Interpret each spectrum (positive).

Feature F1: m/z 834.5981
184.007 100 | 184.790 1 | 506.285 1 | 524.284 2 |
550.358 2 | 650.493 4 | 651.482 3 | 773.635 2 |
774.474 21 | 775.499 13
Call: Best ion formula, uncertain: C48H85NO8P+. Likely class: Glycerophospholipids. This scan alone may not settle the call. RT = 20.1 min

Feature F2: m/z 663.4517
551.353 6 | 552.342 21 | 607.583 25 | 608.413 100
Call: Likely Tris(2,4-di-tert-butylphenyl)phosphate, CC(C)(C)c1ccc(OP(=O)(Oc2ccc(C(C)(C)C)cc2C(C)(C)C)Oc2ccc(C(C)(C)C)cc2C(C)(C)C)c(C(C)(C)C)c1 (C42H63O4P, [M+H]+). Likely class: Organic phosphoric acids and derivatives. This scan alone may not settle the call. RT = 21.0 min.
Structure candidates for C42H63O4P [M+H]+, most likely first: Tris(2,4-di-tert-butylphenyl)phosphate, CC(C)(C)c1ccc(OP(=O)(Oc2ccc(C(C)(C)C)cc2C(C)(C)C)Oc2ccc(C(C)(C)C)cc2C(C)(C)C)c(C(C)(C)C)c1: 0.78; other: 0.22

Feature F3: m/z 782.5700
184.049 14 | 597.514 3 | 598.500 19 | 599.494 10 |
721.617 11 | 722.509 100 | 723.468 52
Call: Tentatively the lipid PC 36:4 (C44H80NO8P, [M+H]+). This scan alone may not settle the call. RT = 19.0 min.
Annotated peaks: 722.509 C41H73NO7P+ (loss of C3H8O); 598.500 C42H64NO+

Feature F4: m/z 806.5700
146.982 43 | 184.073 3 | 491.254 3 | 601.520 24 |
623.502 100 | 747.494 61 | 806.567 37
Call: Likely the lipid PC 36:3 (C44H82NO8P, [M+Na]+). RT = 19.5 min.
Annotated peaks: 806.567 C44H82NNaO8P+ (precursor); 747.494 C41H73NaO8P+ (loss of C3H9N); 601.520 C39H69O4+; 146.982 C2H5NaO4P+

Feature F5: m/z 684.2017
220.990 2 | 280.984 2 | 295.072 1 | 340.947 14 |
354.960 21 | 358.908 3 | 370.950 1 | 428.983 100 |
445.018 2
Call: Reads as siloxane background ion. This scan alone may not settle the call. RT = 21.7 min

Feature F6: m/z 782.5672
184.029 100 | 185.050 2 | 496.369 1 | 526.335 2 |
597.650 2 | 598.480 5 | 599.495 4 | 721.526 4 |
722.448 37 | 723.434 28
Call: Best ion formula, uncertain: C44H81NO8P+. This scan alone may not settle the call. RT = 18.9 min.
Annotated peaks: 598.480 C31H69NO7P+; 184.029 C8H9O3P+•

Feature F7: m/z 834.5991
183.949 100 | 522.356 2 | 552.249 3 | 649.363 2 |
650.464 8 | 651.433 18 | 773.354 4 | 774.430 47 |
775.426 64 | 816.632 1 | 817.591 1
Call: Best ion formula, uncertain: C48H85NO8P+. This scan alone may not settle the call. Much of the strong signal is not assigned to this ion. RT = 19.9 min

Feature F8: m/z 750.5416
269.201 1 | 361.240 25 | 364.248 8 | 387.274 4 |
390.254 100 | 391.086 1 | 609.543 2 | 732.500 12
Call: Ion formula C43H77NO7P+; adduct and structure open. Likely class: Glycerophospholipids. This scan alone may not settle the call. RT = 20.4 min.
Annotated peaks: 364.248 C21H34NO4+; 361.240 C25H31NO+•

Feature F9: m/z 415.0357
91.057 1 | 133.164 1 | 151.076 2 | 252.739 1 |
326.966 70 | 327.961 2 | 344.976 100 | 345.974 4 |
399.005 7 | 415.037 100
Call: Reads as inorganic or metal-containing ion. RT = 18.5 min

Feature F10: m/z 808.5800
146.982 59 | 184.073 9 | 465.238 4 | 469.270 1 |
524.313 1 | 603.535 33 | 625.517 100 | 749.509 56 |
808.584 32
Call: Best ion formula, uncertain: C44H84NNaO8P+. Likely class: Glycerophospholipids. RT = 21.1 min.
Annotated peaks: 808.584 C44H84NNaO8P+ (precursor); 749.509 C41H75NaO8P+ (loss of C3H9N); 603.535 C39H71O4+; 465.238 C23H39NaO6P+; 146.982 C2H5NaO4P+

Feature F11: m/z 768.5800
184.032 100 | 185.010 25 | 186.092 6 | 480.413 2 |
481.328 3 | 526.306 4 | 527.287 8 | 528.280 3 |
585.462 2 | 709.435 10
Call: Best ion formula, uncertain: C44H81NO7P+. The selected precursor is its M+2 isotope peak. RT = 19.6 min

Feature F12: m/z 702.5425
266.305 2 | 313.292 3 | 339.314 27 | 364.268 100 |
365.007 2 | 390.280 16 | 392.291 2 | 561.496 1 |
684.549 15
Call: Ion formula C39H77NO7P+; adduct and structure open. This scan alone may not settle the call. RT = 21.7 min

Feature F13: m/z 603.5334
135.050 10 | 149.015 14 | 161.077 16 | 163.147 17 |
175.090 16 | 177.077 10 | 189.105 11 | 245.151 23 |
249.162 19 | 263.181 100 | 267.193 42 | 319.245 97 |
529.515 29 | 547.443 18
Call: Best ion formula, uncertain: C39H71O4+. This scan alone may not settle the call. RT = 21.2 min

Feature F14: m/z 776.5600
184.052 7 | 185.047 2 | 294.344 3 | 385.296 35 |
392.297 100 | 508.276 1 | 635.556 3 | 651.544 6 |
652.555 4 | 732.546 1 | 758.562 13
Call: Best ion formula, uncertain: C45H79NO7P+. RT = 21.4 min

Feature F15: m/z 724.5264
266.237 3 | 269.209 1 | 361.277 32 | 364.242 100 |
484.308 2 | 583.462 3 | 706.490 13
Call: Best ion formula, uncertain: C41H75NO7P+. Likely class: Glycerophospholipids. This scan alone may not settle the call. RT = 20.0 min.
Annotated peaks: 361.277 C26H35N+•

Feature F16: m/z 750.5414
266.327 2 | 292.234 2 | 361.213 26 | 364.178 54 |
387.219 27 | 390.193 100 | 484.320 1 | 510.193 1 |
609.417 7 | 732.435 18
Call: Best ion formula, uncertain: C43H77NO7P+. This scan alone may not settle the call. RT = 20.2 min

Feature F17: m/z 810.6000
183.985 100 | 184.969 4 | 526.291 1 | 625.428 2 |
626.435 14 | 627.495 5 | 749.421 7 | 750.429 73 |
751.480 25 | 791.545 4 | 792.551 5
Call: Ion formula C46H85NO8P+; adduct and structure open. This scan alone may not settle the call. Much of the strong signal is not assigned to this ion. RT = 21.2 min

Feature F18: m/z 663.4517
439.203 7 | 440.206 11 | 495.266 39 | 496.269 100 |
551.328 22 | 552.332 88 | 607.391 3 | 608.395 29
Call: Likely Tris(2,4-di-tert-butylphenyl)phosphate, CC(C)(C)c1ccc(OP(=O)(Oc2ccc(C(C)(C)C)cc2C(C)(C)C)Oc2ccc(C(C)(C)C)cc2C(C)(C)C)c(C(C)(C)C)c1 (C42H63O4P, [M+H]+). RT = 21.0 min

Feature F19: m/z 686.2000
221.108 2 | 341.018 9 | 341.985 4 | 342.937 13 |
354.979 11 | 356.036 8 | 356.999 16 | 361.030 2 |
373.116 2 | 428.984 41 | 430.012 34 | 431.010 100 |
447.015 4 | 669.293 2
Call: Reads as siloxane background ion. This scan alone may not settle the call. RT = 21.7 min

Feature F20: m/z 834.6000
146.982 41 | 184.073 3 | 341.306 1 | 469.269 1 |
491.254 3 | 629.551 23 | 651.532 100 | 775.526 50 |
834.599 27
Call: Best ion formula, uncertain: C46H86NNaO8P+. Likely class: Glycerophospholipids. RT = 21.5 min.
Annotated peaks: 834.599 C46H86NNaO8P+ (precursor); 775.526 C43H77NaO8P+ (loss of C3H9N); 629.551 C41H73O4+; 146.982 C2H5NaO4P+

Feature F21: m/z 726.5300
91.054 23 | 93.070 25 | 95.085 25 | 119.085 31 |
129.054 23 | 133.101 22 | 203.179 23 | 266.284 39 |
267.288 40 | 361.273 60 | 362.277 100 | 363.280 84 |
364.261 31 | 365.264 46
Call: Fragments with one fitting formula: 133.101 C10H13+, 129.054 C6H9O3+, 119.085 C9H11+, 95.085 C7H11+, 93.070 C7H9+, 91.054 C7H7+. RT = 20.2 min

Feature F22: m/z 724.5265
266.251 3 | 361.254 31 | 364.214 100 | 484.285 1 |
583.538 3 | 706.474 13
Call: Best ion formula, uncertain: C41H75NO7P+. This scan alone may not settle the call. RT = 20.2 min

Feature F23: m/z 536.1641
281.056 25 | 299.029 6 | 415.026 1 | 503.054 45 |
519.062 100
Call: Reads as siloxane background ion. This scan alone may not settle the call. RT = 18.6 min

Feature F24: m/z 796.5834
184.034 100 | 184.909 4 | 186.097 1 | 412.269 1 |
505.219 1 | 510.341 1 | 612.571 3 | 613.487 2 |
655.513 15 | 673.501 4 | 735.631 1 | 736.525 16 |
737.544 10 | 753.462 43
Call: Best ion formula, uncertain: C45H83NO8P+. This scan alone may not settle the call. RT = 19.8 min

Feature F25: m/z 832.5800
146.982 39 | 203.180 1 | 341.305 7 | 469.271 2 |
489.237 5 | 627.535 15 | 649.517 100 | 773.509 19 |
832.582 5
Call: Tentatively the lipid PC 38:4 (C46H84NO8P, [M+Na]+). RT = 20.8 min.
Annotated peaks: 832.582 C46H84NNaO8P+ (precursor); 773.509 C43H75NaO8P+ (loss of C3H9N); 489.237 C25H39NaO6P+; 341.305 C21H41O3+; 146.982 C2H5NaO4P+

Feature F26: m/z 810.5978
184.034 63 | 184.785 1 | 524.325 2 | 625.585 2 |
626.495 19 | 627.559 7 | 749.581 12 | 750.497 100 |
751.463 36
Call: Best ion formula, uncertain: C46H85NO8P+. This scan alone may not settle the call. Much of the strong signal is not assigned to this ion. RT = 20.8 min

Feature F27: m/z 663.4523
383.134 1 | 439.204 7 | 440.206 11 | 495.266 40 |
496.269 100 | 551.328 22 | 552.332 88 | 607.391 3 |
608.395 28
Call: Likely Tris(2,4-di-tert-butylphenyl)phosphate, CC(C)(C)c1ccc(OP(=O)(Oc2ccc(C(C)(C)C)cc2C(C)(C)C)Oc2ccc(C(C)(C)C)cc2C(C)(C)C)c(C(C)(C)C)c1 (C42H63O4P, [M+H]+). RT = 21.2 min

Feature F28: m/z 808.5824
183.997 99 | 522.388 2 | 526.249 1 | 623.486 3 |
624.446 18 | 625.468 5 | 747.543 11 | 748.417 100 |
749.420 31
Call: Ion formula C46H83NO8P+; adduct and structure open. This scan alone may not settle the call. Much of the strong signal is not assigned to this ion. RT = 19.2 min

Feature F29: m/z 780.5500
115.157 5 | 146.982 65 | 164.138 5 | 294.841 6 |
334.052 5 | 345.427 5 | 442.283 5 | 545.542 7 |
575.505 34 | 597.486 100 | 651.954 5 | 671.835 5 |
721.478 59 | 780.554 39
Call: Ion C42H80NNaO8P+, likely [M+Na]+ of C42H80NO8P; structure open. RT = 18.9 min.
Annotated peaks: 780.554 C42H80NNaO8P+ (precursor); 721.478 C39H71NaO8P+ (loss of C3H9N); 575.505 C37H67O4+; 146.982 C2H5NaO4P+

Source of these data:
Sample origin: Homo sapiens
MS platform: LTQ Velos ETD
Method: LC-MS/MS lipidomics positive mode
Material: blood plasma
Clinical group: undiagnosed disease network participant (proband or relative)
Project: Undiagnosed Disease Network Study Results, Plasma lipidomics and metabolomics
